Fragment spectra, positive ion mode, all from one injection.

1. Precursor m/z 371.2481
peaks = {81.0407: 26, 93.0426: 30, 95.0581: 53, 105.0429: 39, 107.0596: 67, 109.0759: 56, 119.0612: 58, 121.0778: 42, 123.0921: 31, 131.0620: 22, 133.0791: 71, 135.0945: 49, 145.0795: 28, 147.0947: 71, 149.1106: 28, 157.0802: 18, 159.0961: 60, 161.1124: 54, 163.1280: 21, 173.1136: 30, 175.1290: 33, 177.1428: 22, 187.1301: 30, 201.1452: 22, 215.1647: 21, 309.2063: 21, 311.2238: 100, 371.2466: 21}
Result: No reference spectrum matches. No formula scored well. Low-mass fragments fit 123.0921 C7H11N2+, 109.0759 C6H9N2+. RT 6.4 min.

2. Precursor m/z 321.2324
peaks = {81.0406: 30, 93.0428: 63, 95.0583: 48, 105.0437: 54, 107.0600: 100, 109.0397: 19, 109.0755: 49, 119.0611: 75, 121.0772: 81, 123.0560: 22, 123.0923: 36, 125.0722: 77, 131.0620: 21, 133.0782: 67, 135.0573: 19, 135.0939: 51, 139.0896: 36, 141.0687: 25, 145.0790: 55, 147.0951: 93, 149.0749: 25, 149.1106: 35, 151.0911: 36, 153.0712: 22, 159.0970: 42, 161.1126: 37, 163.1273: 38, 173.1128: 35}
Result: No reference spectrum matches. No formula scored well. Low-mass fragments fit 109.0755 C6H9N2+, 109.0397 C5H5N2O+, 107.0600 C6H7N2+. RT 6.4 min.

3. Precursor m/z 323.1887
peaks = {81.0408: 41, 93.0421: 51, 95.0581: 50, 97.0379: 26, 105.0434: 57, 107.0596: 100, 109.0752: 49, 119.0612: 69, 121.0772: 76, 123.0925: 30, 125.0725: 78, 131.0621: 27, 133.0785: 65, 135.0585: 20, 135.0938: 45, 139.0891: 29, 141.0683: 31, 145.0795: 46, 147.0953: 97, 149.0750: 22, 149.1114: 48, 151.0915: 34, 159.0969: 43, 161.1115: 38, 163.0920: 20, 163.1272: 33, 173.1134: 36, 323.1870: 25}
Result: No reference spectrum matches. No formula scored well. RT 6.5 min.

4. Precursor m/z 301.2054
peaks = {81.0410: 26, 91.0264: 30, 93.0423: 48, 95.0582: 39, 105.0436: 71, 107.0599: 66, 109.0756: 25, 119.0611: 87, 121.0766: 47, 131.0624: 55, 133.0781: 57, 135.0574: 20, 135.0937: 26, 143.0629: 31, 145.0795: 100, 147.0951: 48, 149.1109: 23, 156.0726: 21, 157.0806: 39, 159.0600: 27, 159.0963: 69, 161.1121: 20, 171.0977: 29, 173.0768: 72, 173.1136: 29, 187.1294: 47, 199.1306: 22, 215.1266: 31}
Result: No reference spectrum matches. No formula scored well. Low-mass fragments fit 109.0756 C6H9N2+. RT 6.5 min.

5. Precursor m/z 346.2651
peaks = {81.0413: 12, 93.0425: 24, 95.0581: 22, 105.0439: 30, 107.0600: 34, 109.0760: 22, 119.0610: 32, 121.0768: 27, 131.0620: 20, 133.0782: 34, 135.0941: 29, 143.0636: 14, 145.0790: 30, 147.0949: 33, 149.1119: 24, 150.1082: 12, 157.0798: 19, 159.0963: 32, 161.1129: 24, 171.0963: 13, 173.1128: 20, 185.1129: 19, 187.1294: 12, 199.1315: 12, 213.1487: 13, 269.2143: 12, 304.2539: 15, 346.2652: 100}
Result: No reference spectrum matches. No formula scored well. Neutral losses: C2H2O to 304.2539. Low-mass fragments fit 119.0610 C7H7N2+, 109.0760 C6H9N2+, 107.0600 C6H7N2+. RT 6.5 min.

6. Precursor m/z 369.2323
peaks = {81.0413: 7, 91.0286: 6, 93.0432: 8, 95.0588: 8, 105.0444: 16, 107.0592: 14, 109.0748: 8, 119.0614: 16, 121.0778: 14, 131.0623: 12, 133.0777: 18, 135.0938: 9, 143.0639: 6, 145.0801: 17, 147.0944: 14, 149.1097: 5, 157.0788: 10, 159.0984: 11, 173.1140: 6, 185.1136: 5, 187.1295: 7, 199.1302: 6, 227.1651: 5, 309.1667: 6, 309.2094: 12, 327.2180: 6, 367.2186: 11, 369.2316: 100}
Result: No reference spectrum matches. No formula scored well. Neutral losses: C2H4O2 to 309.2094. Low-mass fragments fit 105.0444 C6H5N2+, 91.0286 C5H3N2+. RT 6.6 min.

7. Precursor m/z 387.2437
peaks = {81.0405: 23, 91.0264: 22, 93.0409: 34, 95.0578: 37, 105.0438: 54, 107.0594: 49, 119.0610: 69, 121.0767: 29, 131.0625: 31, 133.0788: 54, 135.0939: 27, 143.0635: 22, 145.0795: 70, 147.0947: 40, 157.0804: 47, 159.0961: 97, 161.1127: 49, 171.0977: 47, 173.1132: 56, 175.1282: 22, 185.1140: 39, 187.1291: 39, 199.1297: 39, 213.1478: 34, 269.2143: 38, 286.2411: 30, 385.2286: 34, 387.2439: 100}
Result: Ion formula probably C26H31N2O+. This scan alone may not settle the call. Much of the strong signal is not assigned to this ion. RT 6.6 min.

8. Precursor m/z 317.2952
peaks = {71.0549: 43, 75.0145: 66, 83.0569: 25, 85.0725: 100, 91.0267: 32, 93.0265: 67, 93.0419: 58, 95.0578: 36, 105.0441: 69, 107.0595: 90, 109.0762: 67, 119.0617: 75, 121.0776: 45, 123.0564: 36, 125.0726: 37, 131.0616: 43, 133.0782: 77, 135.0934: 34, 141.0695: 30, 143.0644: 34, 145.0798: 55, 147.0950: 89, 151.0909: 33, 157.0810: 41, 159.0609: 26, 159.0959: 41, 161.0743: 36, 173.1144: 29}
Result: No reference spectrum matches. No formula scored well. Low-mass fragments fit 109.0762 C6H9N2+. RT 6.6 min.

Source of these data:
Organism: Sarcophyton glaucum
Acquired on: maXis
Method: C18 reverse phase, ESI positive, maXis
Latitude and longitude as deposited: 7.34 N, 134.43 E
Material: soft coral crude extract
Strain: S. glaucum clade D
Extract: dichloromethane-methanol (1:1)
Setting: Pinchers
Study: Sarcophyton coral samples from Palau
